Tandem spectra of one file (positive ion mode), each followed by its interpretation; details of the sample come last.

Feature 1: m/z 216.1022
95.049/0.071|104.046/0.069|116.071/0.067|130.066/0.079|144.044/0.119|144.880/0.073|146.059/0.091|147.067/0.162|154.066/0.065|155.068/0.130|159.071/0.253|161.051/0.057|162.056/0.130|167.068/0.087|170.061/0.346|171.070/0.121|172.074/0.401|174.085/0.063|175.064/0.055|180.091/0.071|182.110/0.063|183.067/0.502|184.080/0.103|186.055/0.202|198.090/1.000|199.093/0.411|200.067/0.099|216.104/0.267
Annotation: Likely formula C13H13NO2 ([M+H]+, ion C13H14NO2+). Elutes at 2.9 min.
Peak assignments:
  95.049: C6H7O+
  116.071: C5H10NO2+
  130.066: C9H8N+ (C4H6O2 lost)
  144.044: C9H6NO+ (C4H8O lost)
  146.059: C9H8NO+ (C4H6O lost)
  154.066: C11H8N+ (C2H6O2 lost)
  162.056: C9H8NO2+ (C4H6 lost)
  170.061: C11H8NO+ (C2H6O lost)
  172.074: C11H10NO+ (C2H4O lost)
  186.055: C11H8NO2+ (C2H6 lost)
  198.090: C13H12NO+ (H2O lost)
  216.104: C13H14NO2+ precursor

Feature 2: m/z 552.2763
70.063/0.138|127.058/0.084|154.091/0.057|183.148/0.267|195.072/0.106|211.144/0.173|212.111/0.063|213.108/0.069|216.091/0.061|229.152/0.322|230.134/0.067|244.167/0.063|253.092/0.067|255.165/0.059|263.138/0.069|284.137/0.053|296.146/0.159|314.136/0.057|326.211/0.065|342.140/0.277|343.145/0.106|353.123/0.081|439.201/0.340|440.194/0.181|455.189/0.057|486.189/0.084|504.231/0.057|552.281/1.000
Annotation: Ion formula probably C27H39N5NaO6+. This ion alone may not settle the call. Elutes at 2.9 min.
Peak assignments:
  230.134: C9H21NNaO4+
  552.281: C27H39N5NaO6+ precursor

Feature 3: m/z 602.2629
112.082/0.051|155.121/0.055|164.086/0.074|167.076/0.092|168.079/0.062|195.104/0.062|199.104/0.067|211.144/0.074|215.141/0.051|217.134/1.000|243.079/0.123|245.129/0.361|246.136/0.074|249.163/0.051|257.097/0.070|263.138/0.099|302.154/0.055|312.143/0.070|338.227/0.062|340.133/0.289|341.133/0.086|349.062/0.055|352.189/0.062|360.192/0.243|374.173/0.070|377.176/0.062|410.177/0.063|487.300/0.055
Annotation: Likely formula C29H39N5O7S ([M+H]+, ion C29H40N5O7S+). A better scan would help confirm this. Elutes at 3.0 min.
Structure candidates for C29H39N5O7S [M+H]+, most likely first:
  CSCCC(NC(=O)C1CCC(=O)N1)C(=O)N1CCCC1C(=O)NC(Cc1ccccc1)C(=O)N1CCCC1C(=O)O (in silico) 0.18
  none of these 0.82
Peak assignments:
  164.086: C5H14N3OS+
  195.104: C8H19O3S+
  199.104: C4H15N4O5+
  211.144: C11H19N2O2+
  217.134: C13H17N2O+
  349.062: C14H13N4O5S+

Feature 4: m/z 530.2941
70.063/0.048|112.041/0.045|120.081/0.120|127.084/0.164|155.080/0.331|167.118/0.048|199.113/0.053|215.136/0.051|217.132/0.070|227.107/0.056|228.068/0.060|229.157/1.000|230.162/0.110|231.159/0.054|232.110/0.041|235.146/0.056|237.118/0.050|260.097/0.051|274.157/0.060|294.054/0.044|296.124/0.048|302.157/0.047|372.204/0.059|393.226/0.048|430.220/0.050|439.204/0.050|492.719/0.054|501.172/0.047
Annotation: Tentatively CCC(C)C(NC(=O)C1CCCN1C(=O)CNC(=O)C1CCCN1C(=O)C(N)Cc1ccccc1)C(=O)O or a related isomer (C27H39N5O6, [M+H]+). Likely class: Polypeptides. A better scan would help confirm this. Elutes at 3.0 min.
Structure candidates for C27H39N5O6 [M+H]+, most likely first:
  CCC(C)C(NC(=O)C1CCCN1C(=O)CNC(=O)C1CCCN1C(=O)C(N)Cc1ccccc1)C(=O)O 0.29
  CC(C)CC(NC(=O)C1CCCN1C(=O)CNC(=O)C1CCCN1C(=O)C(N)Cc1ccccc1)C(=O)O (in silico) 0.07
  CCC(C)C(NC(=O)C1CCCN1C(=O)C(Cc1ccccc1)NC(=O)C1CCCN1C(=O)CN)C(=O)O 0.03
  none of these 0.61
Peak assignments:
  120.081: C8H10N+
  167.118: C9H15N2O+
  199.113: C14H15O+
  217.132: C13H17N2O+
  227.107: C15H15O2+
  237.118: C7H17N4O5+
  260.097: C8H14N5O5+
  296.124: C13H18N3O5+
  302.157: C14H24NO6+

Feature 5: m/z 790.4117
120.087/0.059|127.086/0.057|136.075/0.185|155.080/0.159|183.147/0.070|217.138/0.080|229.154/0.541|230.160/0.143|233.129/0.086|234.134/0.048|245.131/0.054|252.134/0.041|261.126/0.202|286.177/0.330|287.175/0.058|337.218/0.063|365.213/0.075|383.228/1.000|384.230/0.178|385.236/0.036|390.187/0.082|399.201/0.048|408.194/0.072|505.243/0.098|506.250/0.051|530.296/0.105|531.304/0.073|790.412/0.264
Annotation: Likely CCC(C)C(NC(=O)C1CCCN1C(=O)CNC(=O)C1CCCN1C(=O)C(Cc1ccccc1)NC(=O)C1CCCN1C(=O)C(N)Cc1ccc(O)cc1)C(=O)O or a close isomer (C41H55N7O9, [M+H]+). Elutes at 3.1 min.
Structure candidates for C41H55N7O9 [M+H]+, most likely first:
  CCC(C)C(NC(=O)C1CCCN1C(=O)CNC(=O)C1CCCN1C(=O)C(Cc1ccccc1)NC(=O)C1CCCN1C(=O)C(N)Cc1ccc(O)cc1)C(=O)O 0.71
  none of these 0.29
Peak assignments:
  127.086: C6H11N2O+
  136.075: C8H10NO+
  217.138: C7H17N6O2+
  229.154: C11H21N2O3+
  230.160: C9H20N5O2+
  233.129: C13H17N2O2+
  252.134: C12H18N3O3+
  287.175: C17H23N2O2+
  790.412: C41H56N7O9+ precursor

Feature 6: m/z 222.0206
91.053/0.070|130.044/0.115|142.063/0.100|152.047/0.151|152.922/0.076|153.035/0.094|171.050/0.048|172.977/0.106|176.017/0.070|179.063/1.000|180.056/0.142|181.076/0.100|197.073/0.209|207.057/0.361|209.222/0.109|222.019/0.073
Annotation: Ion formula probably C10H8NO3S+. A better scan would help confirm this. Much of the strong signal is not assigned to this ion. Elutes at 3.4 min.

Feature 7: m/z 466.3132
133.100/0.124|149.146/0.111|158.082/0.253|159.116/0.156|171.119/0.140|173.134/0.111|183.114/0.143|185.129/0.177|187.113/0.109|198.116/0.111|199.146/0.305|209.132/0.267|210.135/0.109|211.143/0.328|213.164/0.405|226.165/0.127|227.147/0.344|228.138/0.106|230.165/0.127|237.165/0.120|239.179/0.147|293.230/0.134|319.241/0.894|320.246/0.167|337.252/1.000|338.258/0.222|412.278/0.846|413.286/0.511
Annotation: [M+H]+ of C26H43NO6, probably glycocholic acid, CC(CCC(=O)NCC(=O)O)C1CCC2C3C(O)CC4CC(O)CCC4(C)C3CC(O)C12C. Elutes at 3.6 min.
Structure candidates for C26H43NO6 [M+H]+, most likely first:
  glycocholic acid, CC(CCC(=O)NCC(=O)O)C1CCC2C3C(O)CC4CC(O)CCC4(C)C3CC(O)C12C 0.85
  none of these 0.15
Peak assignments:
  133.100: C10H13+
  158.082: C7H12NO3+
  159.116: C12H15+
  173.134: C13H17+
  187.113: C13H15O+
  199.146: C15H19+
  209.132: C16H17+
  213.164: C16H21+
  228.138: C15H18NO+
  237.165: C18H21+
  239.179: C18H23+
  293.230: C15H33O5+
  319.241: C24H31+
  337.252: C24H33O+
  413.286: C23H41O6+ (C3H3N lost)

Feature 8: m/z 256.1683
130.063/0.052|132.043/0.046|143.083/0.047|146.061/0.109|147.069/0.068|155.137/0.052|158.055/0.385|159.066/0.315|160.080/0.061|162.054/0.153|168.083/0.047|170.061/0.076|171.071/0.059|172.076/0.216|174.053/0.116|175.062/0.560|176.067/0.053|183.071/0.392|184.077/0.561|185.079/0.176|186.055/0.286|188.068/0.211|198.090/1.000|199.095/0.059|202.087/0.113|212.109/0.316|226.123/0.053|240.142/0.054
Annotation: Ion formula probably C17H22NO+. A better scan would help confirm this. Elutes at 3.9 min.
Peak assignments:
  132.043: C8H6NO+
  146.061: C9H8NO+
  168.083: C12H10N+ (C5H12O lost)
  170.061: C11H8NO+ (C6H14 lost)
  172.076: C11H10NO+ (C6H12 lost)
  184.077: C12H10NO+ (C5H12 lost)
  198.090: C13H12NO+ (C4H10 lost)
  212.109: C14H14NO+ (C3H8 lost)
  226.123: C15H16NO+ (C2H6 lost)

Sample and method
Source: Pseudomonas aeruginosa
Instrument: microTOF LC
Sample: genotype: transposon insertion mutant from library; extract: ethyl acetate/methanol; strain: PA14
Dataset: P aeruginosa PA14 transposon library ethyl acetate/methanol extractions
